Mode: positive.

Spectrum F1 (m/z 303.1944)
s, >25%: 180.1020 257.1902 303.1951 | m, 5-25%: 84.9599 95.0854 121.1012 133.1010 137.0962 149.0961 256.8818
Neutral losses: CH2O2 to 257.1902. By mass alone: 149.0961 C10H13O+, 137.0962 C9H13O+, 133.1010 C10H13+, 121.1012 C9H13+, 95.0854 C7H11+. No confident formula. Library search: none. Eluted at 332 s.

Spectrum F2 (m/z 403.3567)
s, >25%: 283.2632 [C18H35O2+ (loss of C9H12)] 284.2659 | m, 5-25%: 81.0698 [C6H9+] 95.0855 [C7H11+] 109.1012 [C8H13+] 133.1010 [C10H13+] 325.2523 349.2882 367.3013 403.3618 [C27H47O2+ precursor]
Tentative composition C27H47O2+. Class: Steroids and steroid derivatives. Confidence 0.84. Eluted at 387 s.
Ranked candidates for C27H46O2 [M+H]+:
- 25-Hydroxycholesterol, CC(CCCC(C)(C)O)C1CCC2C3CC=C4CC(O)CCC4(C)C3CCC12C, p=0.26
- cholest-5-ene-3beta,24-diol, CC(C)C(O)CCC(C)C1CCC2C3CC=C4CC(O)CCC4(C)C3CCC12C, p=0.13
- 26-hydroxycholesterol, CC(CO)CCCC(C)C1CCC2C3CC=C4CC(O)CCC4(C)C3CCC12C, p=0.12
- 4beta-hydroxy-cholesterol (LMST01010014), CC(C)CCCC(C)C1CCC2C3CC=C4C(O)C(O)CCC4(C)C3CCC12C, p=0.08
- 20S-Hydroxycholesterol, CC(C)CCCC(C)(O)C1CCC2C3CC=C4CC(O)CCC4(C)C3CCC21C, p=0.04
- none of these, p=0.37

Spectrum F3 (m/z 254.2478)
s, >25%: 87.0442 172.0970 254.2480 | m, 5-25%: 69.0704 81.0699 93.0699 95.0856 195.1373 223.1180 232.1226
Tentative composition C16H32NO+. Much of the strong signal is not assigned to this ion. Eluted at 314 s.

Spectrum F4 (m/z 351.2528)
s, >25%: 85.0649 [C5H9O+] 255.2110 [C19H27+ (loss of C2H8O4)] 279.2105 [C21H27+ (loss of H8O4)] 297.2197 315.2316 [C21H31O2+ (loss of 2 H2O)] | m, 5-25%: 133.1014 [C10H13+] 145.1012 [C11H13+] 159.1170 [C12H15+ (loss of C9H20O4)] 173.1324 [C13H17+ (loss of C8H18O4)] 253.1936
Likely formula C21H34O4 ([M+H]+, ion C21H35O4+). Confidence 0.85. Eluted at 305 s.

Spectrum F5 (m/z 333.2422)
s, >25%: 81.0700 [C6H9+] 85.0649 [C5H9O+] 95.0855 [C7H11+] 109.1011 [C8H13+] 121.1012 [C9H13+] 147.1167 [C11H15+ (loss of C10H18O3)] 173.1324 [C13H17+ (loss of C8H16O3)] 279.2060 297.2198 315.2313 [C21H31O2+ (loss of H2O)]
Likely formula C21H32O3 ([M+H]+, ion C21H33O3+). Confidence 0.83. Eluted at 305 s.
Ranked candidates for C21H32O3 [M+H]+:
- Alfaxalone, CC(=O)C1CCC2C3CCC4CC(O)CCC4(C)C3C(=O)CC12C, p=0.24
- CC(=O)C1CCC2C3CCC4CCC(O)CC4(C)C3C(=O)CC12C, p=0.06
- CC(=O)C1CCC2C3CCC4CCCC(O)C4(C)C3C(=O)CC12C, p=0.05
- CC(=O)C1CCC2C3CCC4CC(O)C(=O)CC4(C)C3CCC12C, p=0.05
- CC(=O)C1CCC2(C)C(CCC3C4CCC(=O)OC4(C)CCC32)C1 (in silico), p=0.03
- none of these, p=0.57

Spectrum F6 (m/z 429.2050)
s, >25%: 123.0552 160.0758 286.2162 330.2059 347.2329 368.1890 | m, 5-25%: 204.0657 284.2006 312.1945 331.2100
Formula candidates: C20H33N2O6S+ (87% of fragment height). Under C20H33N2O6S+: assigned ions: 368.1890 C19H30NO4S+, 347.2329 C20H31N2O3+, 330.2059 C20H28NO3+, 286.2162 C19H28NO+, 284.2006 C19H26NO+, 204.0657 C11H10NO3+, 160.0758 C10H10NO+, 123.0552 C6H7N2O+. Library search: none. Eluted at 260 s.

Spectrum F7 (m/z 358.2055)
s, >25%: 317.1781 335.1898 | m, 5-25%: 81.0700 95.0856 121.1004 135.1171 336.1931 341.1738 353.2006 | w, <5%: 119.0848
By mass alone: 135.1171 C10H15+, 95.0856 C7H11+, 81.0700 C6H9+. No confident formula. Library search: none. Eluted at 295 s.

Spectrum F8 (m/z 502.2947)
s, >25%: 502.2959 [C32H40NO4+ precursor] | m, 5-25%: 95.0853 [C7H11+] 105.0698 [C8H9+] 107.0855 [C8H11+] 119.0854 [C9H11+] 121.1012 [C9H13+] 159.1169 [C12H15+] 171.1169 [C13H15+] 175.1487 [C13H19+] 185.1328 [C14H17+]
Tentative composition C32H40NO4+. Confidence 0.78. Eluted at 268 s.

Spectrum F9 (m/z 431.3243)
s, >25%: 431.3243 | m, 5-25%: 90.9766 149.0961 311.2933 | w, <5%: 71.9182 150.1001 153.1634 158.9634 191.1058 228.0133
By mass alone: 153.1634 C11H21+, 149.0961 C10H13O+. No confident formula. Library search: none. Eluted at 410 s.

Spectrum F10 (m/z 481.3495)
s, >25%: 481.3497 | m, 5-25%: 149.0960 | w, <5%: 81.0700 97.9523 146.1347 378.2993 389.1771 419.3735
By mass alone: 149.0960 C10H13O+, 81.0700 C6H9+. No confident formula. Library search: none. Eluted at 353 s.

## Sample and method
Organism or sample type: Mus musculus
Mass spectrometer: Q Exactive
Preparation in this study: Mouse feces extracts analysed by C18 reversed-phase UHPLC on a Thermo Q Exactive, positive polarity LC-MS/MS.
This injection: medium: high-fat diet; material: feces; genotype: wild type
Dataset: SEED - Fpr1
